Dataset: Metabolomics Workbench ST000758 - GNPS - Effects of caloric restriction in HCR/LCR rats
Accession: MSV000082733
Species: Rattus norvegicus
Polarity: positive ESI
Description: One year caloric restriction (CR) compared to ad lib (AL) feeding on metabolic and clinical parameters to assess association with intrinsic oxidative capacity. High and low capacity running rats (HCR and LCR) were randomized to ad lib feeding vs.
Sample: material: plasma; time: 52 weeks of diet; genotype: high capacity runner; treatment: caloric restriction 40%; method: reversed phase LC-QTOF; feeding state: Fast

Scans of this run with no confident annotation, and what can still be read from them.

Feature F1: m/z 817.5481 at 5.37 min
161.096/1 163.111/3 179.106/2 203.143/2 217.158/22(C15H21O+) 219.175/100(C15H23O+) 260.165/9(C16H22NO2+) 346.177/25(C18H24N3O4+) 508.281/2 520.210/1 526.288/2 564.343/94(C33H46N3O5+) 576.268/2 632.332/30(C36H46N3O7+) 688.397/39(C40H54N3O7+) 726.445/2 744.459/24(C44H62N3O7+ (loss of C4H11N)) 772.519/1 782.511/41(C48H68N3O6+ (loss of H2O + NH3)) 799.605/4 800.514/2 817.548/95(precursor)
Ion C48H73N4O7+, likely [M+NH4]+ of C48H69N3O7; structure open. Likely class: Benzene and substituted derivatives. Estimated probability 0.74.
Chance of each structure for C48H69N3O7 [M+NH4]+: CC(C)(C)c1cc(Cn2c(=O)n(Cc3cc(C(C)(C)C)c(O)c(C(C)(C)C)c3)c(=O)n(C(O)c3cc(C(C)(C)C)c(O)c(C(C)(C)C)c3)c2=O)cc(C(C)(C)C)c1O (in silico) 12% | CC(C)(C)c1cc(Cn2c(=O)n(Cc3cc(C(C)(C)C)c(O)c(C(C)(C)C)c3)c(=O)n(Cc3cc(C(C)(C)C)c(O)c(C(C)(C)CO)c3)c2=O)cc(C(C)(C)C)c1O (in silico) 4% | none of these 84%

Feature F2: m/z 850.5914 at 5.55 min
184.073/13(C5H15NO4P+) 577.367/1 667.525/5 791.516/9 815.613/1 832.587/56(C48H83NO8P+ (loss of H2O)) 850.594/100(precursor)
Tentatively the lipid PC 40:6;O (C48H84NO9P, [M+H]+). A better scan would help confirm this. Estimated probability 0.67.

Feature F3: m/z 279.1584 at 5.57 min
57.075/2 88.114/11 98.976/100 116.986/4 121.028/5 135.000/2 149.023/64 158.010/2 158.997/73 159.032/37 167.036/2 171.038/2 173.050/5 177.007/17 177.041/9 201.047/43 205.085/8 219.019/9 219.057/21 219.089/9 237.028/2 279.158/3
Probably not a sample metabolite as such: calcium adduct ion, CaC10H27N2O4+. Estimated probability 0.73.

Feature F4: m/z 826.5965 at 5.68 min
184.073/22(C5H15NO4P+) 805.982/1 808.583/100(C46H83NO8P+ (loss of H2O)) 826.593/57(precursor)
Likely the lipid PC 38:4;O (C46H84NO9P, [M+H]+). Estimated probability 0.71.

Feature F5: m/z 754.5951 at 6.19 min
184.074/6 315.195/4 317.217/3 333.206/4 351.219/7(C20H31O5+) 367.335/100(C27H43+) 368.338/6 369.352/59(C27H45+) 370.354/11 371.357/3 383.333/9(C27H43O+) 384.338/6 385.340/9 549.491/9(C35H65O4+) 556.517/4 571.476/21(C37H63O4+) 683.542/3 695.469/21 701.545/15 719.561/26(C47H75O5+ (loss of H2O + NH3)) 736.559/5 737.570/6(C47H77O6+ (loss of NH3))
Ion C47H80NO6+, likely [M+NH4]+ of C47H76O6; structure open. A better scan would help confirm this. Estimated probability 0.73.
Chance of each structure for C47H76O6 [M+NH4]+: CCCCCC(C=CC1C2CC(OO2)C1CC=CCCCC(=O)OC1CCC2(C)C(=CCC3C2CCC2(C)C(C(C)CCCC(C)C)CCC32)C1)OO 6% | CCCCCC(O)C=CC1C(=O)CC(O)C1CC(=O)CCCCC(=O)OC1CCC2(C)C(=CCC3C2CCC2(C)C(C(C)CCCC(C)C)CCC32)C1 (in silico) 6% | CCCCCC=CCC(C=CC1C2CC(OO2)C1CCCC(=O)OC1CCC2(C)C(=CCC3C2CCC2(C)C(C(C)CCCC(C)C)CCC32)C1)OO 4% | CCCCCC=CC=CC1CC(C(CC=CCCCC(=O)OC2CCC3(C)C(=CCC4C3CCC3(C)C(C(C)CCCC(C)C)CCC43)C2)OO)OO1 3% | none of these 81%

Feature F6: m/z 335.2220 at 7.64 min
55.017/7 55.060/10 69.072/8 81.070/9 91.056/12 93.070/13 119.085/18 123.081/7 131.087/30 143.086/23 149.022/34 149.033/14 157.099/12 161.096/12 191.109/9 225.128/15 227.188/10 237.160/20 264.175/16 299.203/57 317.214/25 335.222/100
Ion C20H31O4+, likely [M+H]+ of C20H30O4; structure open.

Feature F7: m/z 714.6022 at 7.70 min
135.118/2 147.118/2 161.133/2 175.148/2 211.135/2 229.196/1 233.228/2 243.212/2 257.230/1 259.244/1 273.259/1 293.211/4 311.224/7(C18H31O4+) 329.230/7 367.334/4(C27H43+) 369.351/100(C27H45+) 371.362/3 661.544/3 679.563/9 696.591/1 697.576/11(C45H77O5+ (loss of NH3)) 714.598/38(precursor)
Tentatively the lipid CE 18:2;O3 (C45H76O5, [M+NH4]+). Estimated probability 0.54.

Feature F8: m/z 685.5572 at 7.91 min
135.118/3 147.117/4(C11H15+) 149.132/1 161.132/4(C12H17+) 175.148/2 189.165/2 203.180/2 215.178/2 219.210/1 233.224/2 243.209/3 247.242/1 257.226/2 259.241/3 273.259/1 287.272/2 299.198/2 317.212/26(C20H29O3+) 369.352/100(C27H45+) 370.358/1 667.548/1 685.554/80(precursor)
Tentative composition C47H73O3+. Estimated probability 0.57.
Chance of each structure: CCCCCC(O)C=CC1C(=O)C=CC1CC=CCCCC(=O)OC1CCC2(C)C(=CCC3C2CCC2(C)C(C(C)CCCC(C)C)CCC32)C1 as [M+H-H2O]+ 12% | CCCCCC=CC=C1C(=O)C=CC1CC=CCCCC(=O)OC1CCC2(C)C(=CCC3C2CCC2(C)C(C(C)CCCC(C)C)CCC32)C1 as [M+H]+ (in silico) 5% | CCCCCC(O)C=CC1C(O)CC(=O)C1CC=CCCCC(=O)OC1CCC2(C)C(=CCC3C2CCC2(C)C(C(C)CCCC(C)C)CCC32)C1 as [M+H-2H2O]+ 5% | none of these 78%

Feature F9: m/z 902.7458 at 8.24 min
184.075/11(C12H10NO+) 277.217/2 489.361/3 505.389/2 531.406/2 549.483/2 573.489/8(C37H65O4+) 575.501/5 577.507/3 587.471/6(C37H63O5+) 589.486/6(C37H65O5+) 611.468/8 613.483/9(C39H65O5+) 629.476/4(C39H65O6+) 743.574/10(C45H77NO7+•) 753.593/2 815.700/90(C51H93NO6+•) 849.699/9(C55H93O6+ (loss of 2 H2O + NH3)) 867.710/26(C55H95O7+ (loss of H2O + NH3)) 884.703/3 885.703/10 902.743/100(precursor)
Tentative composition C55H100NO8+. Estimated probability 0.88.

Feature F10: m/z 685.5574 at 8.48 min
135.117/2 147.117/4 149.133/2 151.111/2 161.133/5(C12H17+) 175.148/2 189.162/2 203.178/2 215.180/2 229.194/1 233.228/2 243.211/3 257.228/2 259.242/2 287.274/2 299.201/5(C20H27O2+) 317.211/39(C20H29O3+) 367.336/2 369.352/100(C27H45+) 535.412/4 667.640/2 685.554/73(precursor)
Tentative composition C47H73O3+. Estimated probability 0.57.
Chance of each structure: CCCCCC(O)C=CC1C(=O)C=CC1CC=CCCCC(=O)OC1CCC2(C)C(=CCC3C2CCC2(C)C(C(C)CCCC(C)C)CCC32)C1 as [M+H-H2O]+ 12% | CCCCCC=CC=C1C(=O)C=CC1CC=CCCCC(=O)OC1CCC2(C)C(=CCC3C2CCC2(C)C(C(C)CCCC(C)C)CCC32)C1 as [M+H]+ (in silico) 5% | CCCCCC(O)C=CC1C(O)CC(=O)C1CC=CCCCC(=O)OC1CCC2(C)C(=CCC3C2CCC2(C)C(C(C)CCCC(C)C)CCC32)C1 as [M+H-2H2O]+ 5% | none of these 78%

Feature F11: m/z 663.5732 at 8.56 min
135.117/2 147.117/4 161.133/5(C12H17+) 175.148/3 203.179/2 215.179/2 219.213/2 233.227/2 243.209/3 247.243/2 257.228/2 259.241/3 277.217/7(C18H29O2+) 287.275/2 295.228/14(C18H31O3+) 367.337/2 369.353/100(C27H45+) 477.445/7(C35H57+) 495.260/2 549.472/4 645.559/5(C45H73O2+ (loss of H2O)) 663.572/78(precursor)
Ion C45H75O3+, likely [M+H]+ of C45H74O3; structure open. Likely class: Steroids and steroid derivatives. Estimated probability 0.98.
Chance of each structure for C45H74O3 [M+H]+: CCCCCc1oc(CCCCCCC(=O)OC2CCC3(C)C(=CCC4C3CCC3(C)C(C(C)CCCC(C)C)CCC43)C2)c(C)c1C 14% | none of these 86%

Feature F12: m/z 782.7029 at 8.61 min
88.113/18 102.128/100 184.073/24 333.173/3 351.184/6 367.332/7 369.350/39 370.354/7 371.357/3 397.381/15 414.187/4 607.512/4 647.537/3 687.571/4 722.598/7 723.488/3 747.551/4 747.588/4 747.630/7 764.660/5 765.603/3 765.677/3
Low-mass fragments fit 102.128 C6H16N+, 88.113 C5H14N+.

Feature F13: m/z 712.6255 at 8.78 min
135.117/2 147.116/3 161.131/4 175.146/2 189.165/2 229.194/2 243.209/3 257.227/2 273.258/3 277.214/4 295.227/11(C18H31O3+) 343.247/2 344.249/2 367.336/5(C27H43+) 369.351/100(C27H45+) 370.358/2 383.366/71(C28H47+) 645.535/2 645.561/10(C45H73O2+ (loss of CH9NO2)) 663.570/12(C45H75O3+ (loss of CH7NO)) 677.584/20(C46H77O3+ (loss of H2O + NH3)) 703.557/7
Tentative composition C46H82NO4+. Estimated probability 0.65.
Chance of each structure for C46H78O4 [M+NH4]+: CCCCCCCCC=CCCCCCCCC(=O)OC(=O)OC1CCC2(C)C(=CCC3C2CCC2(C)C(C(C)CCCC(C)C)CCC32)C1 26% | CCCCCC=CC=CC(CCCCCCCC(=O)OC1CCC2(C)C(=CCC3C2CCC2(C)C(C(C)CCC(C)C(C)C)CCC32)C1)OO (in silico) 4% | none of these 70%

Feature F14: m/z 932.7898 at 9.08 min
491.376/2(C30H51O5+) 493.386/5(C37H49+) 531.405/2(C33H55O5+) 533.420/6(C33H57O5+) 535.430/2 577.520/4(C37H69O4+) 603.534/15(C39H71O4+) 604.532/4(C38H70NO4+) 605.542/5(C38H71NO4+•) 613.480/4 615.497/5(C39H67O5+) 617.515/2(C39H69O5+) 630.477/2 631.486/4(C38H65NO6+•) 632.494/9(C38H66NO6+) 633.497/13(C38H67NO6+•) 641.509/3 879.740/5(C57H99O6+ (loss of 2 H2O + NH3)) 897.753/15(C57H101O7+ (loss of H2O + NH3)) 914.830/2 915.749/5 932.788/100(precursor)
Tentative composition C57H106NO8+. Estimated probability 0.65.

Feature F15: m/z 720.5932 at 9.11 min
135.117/1 147.116/2 151.112/1 161.133/3 175.149/2 215.179/1 243.212/2 257.228/1 259.243/1 273.257/1 287.274/1 317.213/8(C20H29O3+) 335.223/18(C20H31O4+) 369.353/100(C27H45+) 381.354/2 382.355/2 383.362/1 423.385/1 579.536/2 685.607/9 703.561/19 720.595/55(precursor)
Tentatively CCCCCC(O)C=CC1C(=O)C=CC1CC=CCCCC(=O)OC1CCC2(C)C(=CCC3C2CCC2(C)C(C(C)CCCC(C)C)CCC32)C1 (C47H74O4, [M+NH4]+). Likely class: Steroids and steroid derivatives. Estimated probability 0.61.
Chance of each structure for C47H74O4 [M+NH4]+: CCCCCC(O)C=CC1C(=O)C=CC1CC=CCCCC(=O)OC1CCC2(C)C(=CCC3C2CCC2(C)C(C(C)CCCC(C)C)CCC32)C1 61% | none of these 39%

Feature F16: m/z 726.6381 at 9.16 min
59.064/3 88.114/5 147.116/4 161.131/4 175.147/3 243.210/4(C18H27+) 257.227/3 295.232/3 367.339/3 369.352/62(C27H45+) 370.357/4 397.384/92(C29H49+) 398.392/10(C29H50+•) 399.391/9 577.521/3 591.507/3 673.593/3 673.620/3 691.603/6(C47H79O3+ (loss of H2O + NH3)) 708.644/5 709.603/5 726.640/100(precursor)
Tentative composition C47H84NO4+. Estimated probability 0.55.
Chance of each structure for C47H80O4 [M+NH4]+: CCCCCC=CC=CC(CCCCCCCC(=O)OC1CCC2(C)C(=CCC3C2CCC2(C)C(C(C)CCC(CC)C(C)C)CCC32)C1)OO (in silico) 11% | none of these 89%

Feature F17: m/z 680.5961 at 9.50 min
135.117/2 147.117/3 149.132/1 161.133/4 175.149/2 179.143/2 189.164/1 203.179/1 215.179/1 233.226/2 243.211/3 247.242/1 257.227/2 259.242/2 273.258/1 277.217/17(C18H29O2+) 287.274/2 295.228/31(C18H31O3+) 368.173/1 369.352/100(C27H45+) 663.570/24(C45H75O3+ (loss of NH3)) 680.599/4(precursor)
Tentatively CCCc1oc(CCCCCCCCC(=O)OC2CCC3(C)C(=CCC4C3CCC3(C)C(C(C)CCCC(C)C)CCC43)C2)c(C)c1C or a related isomer (C45H74O3, [M+NH4]+). Likely class: Steroids and steroid derivatives. Estimated probability 0.53.
Chance of each structure for C45H74O3 [M+NH4]+: CCCCCc1oc(CCCCCCC(=O)OC2CCC3(C)C(=CCC4C3CCC3(C)C(C(C)CCCC(C)C)CCC43)C2)c(C)c1C 14% | CCCc1oc(CCCCCCCCC(=O)OC2CCC3(C)C(=CCC4C3CCC3(C)C(C(C)CCCC(C)C)CCC43)C2)c(C)c1C 10% | none of these 76%

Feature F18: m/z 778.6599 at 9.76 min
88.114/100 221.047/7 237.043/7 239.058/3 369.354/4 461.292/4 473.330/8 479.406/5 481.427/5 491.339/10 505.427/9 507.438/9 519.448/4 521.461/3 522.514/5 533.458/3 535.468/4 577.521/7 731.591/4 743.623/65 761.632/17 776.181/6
Neutral losses: NH3 to 761.632, H2O + NH3 to 743.623.

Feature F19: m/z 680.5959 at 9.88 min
135.117/1 147.115/2 161.133/2 167.107/1 175.147/1 215.180/1 243.211/2 247.242/1 277.215/6(C18H29O2+) 287.273/1 295.226/18(C18H31O3+) 368.165/1 369.352/100(C27H45+) 495.266/3 551.330/3 607.393/4 663.453/13 663.570/37(C45H75O3+ (loss of NH3))
Tentatively CCCc1oc(CCCCCCCCC(=O)OC2CCC3(C)C(=CCC4C3CCC3(C)C(C(C)CCCC(C)C)CCC43)C2)c(C)c1C or a related isomer (C45H74O3, [M+NH4]+). Likely class: Steroids and steroid derivatives. Estimated probability 0.53.
Chance of each structure for C45H74O3 [M+NH4]+: CCCCCc1oc(CCCCCCC(=O)OC2CCC3(C)C(=CCC4C3CCC3(C)C(C(C)CCCC(C)C)CCC43)C2)c(C)c1C 14% | CCCc1oc(CCCCCCCCC(=O)OC2CCC3(C)C(=CCC4C3CCC3(C)C(C(C)CCCC(C)C)CCC43)C2)c(C)c1C 10% | none of these 76%

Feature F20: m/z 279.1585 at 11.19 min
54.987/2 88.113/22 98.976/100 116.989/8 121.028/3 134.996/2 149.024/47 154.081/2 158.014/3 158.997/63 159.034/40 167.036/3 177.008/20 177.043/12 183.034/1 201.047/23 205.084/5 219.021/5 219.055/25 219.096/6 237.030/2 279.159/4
Probably not a sample metabolite as such: calcium adduct ion, CaC10H27N2O4+. Estimated probability 0.73.

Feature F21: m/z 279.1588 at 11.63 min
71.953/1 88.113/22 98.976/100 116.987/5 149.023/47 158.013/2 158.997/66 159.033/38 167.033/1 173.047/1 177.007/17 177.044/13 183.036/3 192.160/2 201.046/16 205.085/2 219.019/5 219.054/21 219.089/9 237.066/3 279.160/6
Probably not a sample metabolite as such: calcium adduct ion, CaC10H27N2O4+. Estimated probability 0.73.

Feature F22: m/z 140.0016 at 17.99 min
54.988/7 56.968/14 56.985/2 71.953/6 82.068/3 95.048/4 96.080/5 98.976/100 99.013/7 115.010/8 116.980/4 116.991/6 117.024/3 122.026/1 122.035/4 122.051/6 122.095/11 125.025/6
Likely inorganic or metal-containing ion. Estimated probability 0.80.
